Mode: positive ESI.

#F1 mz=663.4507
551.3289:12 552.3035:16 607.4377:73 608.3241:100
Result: Ion formula C42H64O4P+; adduct and structure open. This scan alone may not settle the call. Some main peaks are unassigned, so the spectrum may be mixed. Observed at 21.0 min.

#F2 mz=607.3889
383.1407:3 439.2031:26[C26H32O4P+] 440.2067:4 495.2655:100[C30H40O4P+] 496.2686:16 551.3289:26[C34H48O4P+ loss of C4H8] 552.3324:5 607.3911:2[C38H56O4P+ (precursor)]
Result: Ion C38H56O4P+, likely [M+H]+ of C38H55O4P; structure open. (p = 0.85). Observed at 20.9 min.
Structure candidates for C38H55O4P [M+H]+, most likely first: CC(C)(C)c1ccc(OP(=O)(Oc2ccc(C(C)(C)C)cc2C(C)(C)C)Oc2ccc(C(C)(C)C)cc2C(C)(C)C)cc1 (in silico), p=20%; other, p=80%

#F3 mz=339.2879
93.0694:2[C7H9+] 95.0851:11[C7H11+] 97.1008:8[C7H13+] 107.0853:4[C8H11+] 109.1009:8[C8H13+] 111.0802:2[C7H11O+] 111.1166:4[C8H15+] 121.1009:10[C9H13+] 123.1166:3[C9H15+] 125.0959:2[C8H13O+] 135.1167:10[C10H15+] 139.1116:3[C9H15O+] 149.1323:6[C11H17+] 153.1271:2[C10H17O+] 163.1479:3[C12H19+] 247.2417:5[C18H31+ loss of C3H8O3] 265.2522:7[C18H33O+ loss of C3H6O2] 339.2888:100[C21H39O3+ (precursor)]
Result: Ion C21H39O3+, likely [M+H-H2O]+ of C21H40O4; structure open. (p = 0.84). Observed at 23.2 min.

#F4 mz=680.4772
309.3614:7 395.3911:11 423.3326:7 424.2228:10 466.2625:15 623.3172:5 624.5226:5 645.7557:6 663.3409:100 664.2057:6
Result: Tentative composition C42H67NO4P+. Another ion of the same compound would help confirm this. Some main peaks are unassigned, so the spectrum may be mixed. Observed at 20.9 min.

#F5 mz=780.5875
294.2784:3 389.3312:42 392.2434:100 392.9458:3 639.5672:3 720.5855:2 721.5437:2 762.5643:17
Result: Ion formula C45H83NO7P+; adduct and structure open. This scan alone may not settle the call. Observed at 22.6 min.

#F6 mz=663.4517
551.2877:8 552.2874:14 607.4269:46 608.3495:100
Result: Ion formula C42H64O4P+; adduct and structure open. This scan alone may not settle the call. Some main peaks are unassigned, so the spectrum may be mixed. Observed at 21.2 min.

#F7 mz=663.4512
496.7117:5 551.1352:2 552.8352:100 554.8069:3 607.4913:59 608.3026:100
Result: Ion formula C42H64O4P+; adduct and structure open. This scan alone may not settle the call. Some main peaks are unassigned, so the spectrum may be mixed. Observed at 20.9 min.

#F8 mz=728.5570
337.3985:27 392.2955:100[C27H38NO+] 393.1178:2 587.5591:2 710.6077:12
Result: Tentative composition C41H79NO7P+. (p = 0.90). Observed at 21.9 min.

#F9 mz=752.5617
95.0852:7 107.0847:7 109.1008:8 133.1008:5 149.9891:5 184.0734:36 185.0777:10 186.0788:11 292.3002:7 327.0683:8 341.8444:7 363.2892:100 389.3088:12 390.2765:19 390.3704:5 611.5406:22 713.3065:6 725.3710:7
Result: Fragments with one fitting formula: 133.1008 C10H13+, 109.1008 C8H13+, 107.0847 C8H11+, 95.0852 C7H11+. Observed at 21.0 min.

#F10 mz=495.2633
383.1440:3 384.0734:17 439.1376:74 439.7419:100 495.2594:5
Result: Ion formula C30H40O4P+; adduct and structure open. This scan alone may not settle the call. Some main peaks are unassigned, so the spectrum may be mixed. Observed at 21.0 min.

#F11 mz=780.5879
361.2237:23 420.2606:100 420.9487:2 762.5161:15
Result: Ion formula C45H83NO7P+; adduct and structure open. This scan alone may not settle the call. Observed at 22.9 min.

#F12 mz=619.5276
95.0853:21[C7H11+] 97.1010:12[C7H13+] 109.1011:17[C8H13+] 111.1167:8[C8H15+] 121.1011:11[C9H13+] 123.1168:12[C9H15+] 133.1012:7[C10H13+] 135.1169:13[C10H15+] 147.1169:7[C11H15+] 149.1325:9[C11H17+] 163.1482:7[C12H19+] 263.2371:9[C18H31O+] 337.2740:8[C21H37O3+] 509.4714:9[C36H61O+] 527.4825:60[C36H63O2+ loss of C3H8O3] 545.4930:61[C36H65O3+ loss of C3H6O2] 601.5192:44[C39H69O4+ loss of H2O] 619.5293:100[C39H71O5+ (precursor)]
Result: Ion C39H71O5+, likely [M+H]+ of C39H70O5; structure open. (p = 0.85). Observed at 22.4 min.

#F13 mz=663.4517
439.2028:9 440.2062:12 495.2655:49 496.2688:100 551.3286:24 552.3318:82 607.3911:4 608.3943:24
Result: Likely Tris(2,4-di-tert-butylphenyl)phosphate, CC(C)(C)c1ccc(OP(=O)(Oc2ccc(C(C)(C)C)cc2C(C)(C)C)Oc2ccc(C(C)(C)C)cc2C(C)(C)C)c(C(C)(C)C)c1 (C42H63O4P, [M+H]+). Observed at 21.2 min.

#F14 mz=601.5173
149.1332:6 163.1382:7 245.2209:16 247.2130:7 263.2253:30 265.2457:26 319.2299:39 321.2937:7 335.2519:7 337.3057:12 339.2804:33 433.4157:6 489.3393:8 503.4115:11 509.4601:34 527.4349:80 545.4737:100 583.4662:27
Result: Tentative composition C39H69O4+. This scan alone may not settle the call. Observed at 22.3 min.

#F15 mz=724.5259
364.2957:100[C19H43NO3P+] 583.5267:3 706.5274:15
Result: A weak lead: PE 36:3, C41H76NO8P, [M+H-H2O]+. This scan alone may not settle the call. (p = 0.66). Observed at 19.9 min.

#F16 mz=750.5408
361.2602:25[C22H35NO3+•] 364.2511:7 387.2559:3 390.2467:100 390.9014:2 732.4942:15
Result: Tentative composition C43H77NO7P+. This scan alone may not settle the call. (p = 0.81). Observed at 20.2 min.

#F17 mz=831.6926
124.9997:4[C2H6O4P+] 184.0733:100[C5H15NO4P+]
Result: Ion C47H96N2O7P+, likely [M+H]+ of C47H95N2O7P; structure open. (p = 0.84). Observed at 22.3 min.

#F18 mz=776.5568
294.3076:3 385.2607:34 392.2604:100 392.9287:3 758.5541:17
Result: Tentative composition C45H79NO7P+. This scan alone may not settle the call. Observed at 21.3 min.

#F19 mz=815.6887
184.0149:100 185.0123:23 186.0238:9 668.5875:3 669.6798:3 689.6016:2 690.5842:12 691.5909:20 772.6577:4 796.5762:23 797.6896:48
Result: Tentative composition C47H94N2O6P+. What was isolated is the M+2 isotope of that ion. Observed at 22.8 min.

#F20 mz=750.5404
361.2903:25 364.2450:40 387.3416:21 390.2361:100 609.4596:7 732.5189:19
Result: Ion formula C43H77NO7P+; adduct and structure open. This scan alone may not settle the call. Observed at 20.1 min.

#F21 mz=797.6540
120.9660:5 124.9997:5[C2H6O4P+] 164.0082:6 184.0732:100[C5H15NO4P+] 185.0768:13 307.2993:3 487.2216:5 657.5217:10[C38H74O6P+] 755.4978:8
Result: Tentative composition C46H90N2O6P+. This scan alone may not settle the call. (p = 0.84). Observed at 21.4 min.

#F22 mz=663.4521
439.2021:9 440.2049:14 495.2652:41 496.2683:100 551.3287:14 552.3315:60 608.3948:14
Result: Likely Tris(2,4-di-tert-butylphenyl)phosphate, CC(C)(C)c1ccc(OP(=O)(Oc2ccc(C(C)(C)C)cc2C(C)(C)C)Oc2ccc(C(C)(C)C)cc2C(C)(C)C)c(C(C)(C)C)c1 (C42H63O4P, [M+H]+). Observed at 21.4 min.

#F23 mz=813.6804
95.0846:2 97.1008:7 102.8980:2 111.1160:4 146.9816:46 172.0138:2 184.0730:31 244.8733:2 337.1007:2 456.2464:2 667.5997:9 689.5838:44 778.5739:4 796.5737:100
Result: Tentative composition C47H94N2O6P+. Some main peaks are unassigned, so the spectrum may be mixed. Observed at 22.7 min.

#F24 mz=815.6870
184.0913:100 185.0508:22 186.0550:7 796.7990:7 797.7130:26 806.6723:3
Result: Tentative composition C47H94N2O6P+. What was isolated is the M+2 isotope of that ion. Observed at 23.1 min.

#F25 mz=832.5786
146.9815:40[C2H5NaO4P+] 341.3037:6[C21H41O3+] 469.2636:2 489.2375:5[C25H39NaO6P+] 627.5308:14[C39H72NaO4+] 649.5156:100 773.5067:17[C43H75NaO8P+ loss of C3H9N] 832.5740:4[C46H84NNaO8P+ (precursor)]
Result: A weak lead: PC 38:4, C46H84NO8P, [M+Na]+. (p = 0.50). Observed at 20.4 min.

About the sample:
Sample origin: Homo sapiens
Run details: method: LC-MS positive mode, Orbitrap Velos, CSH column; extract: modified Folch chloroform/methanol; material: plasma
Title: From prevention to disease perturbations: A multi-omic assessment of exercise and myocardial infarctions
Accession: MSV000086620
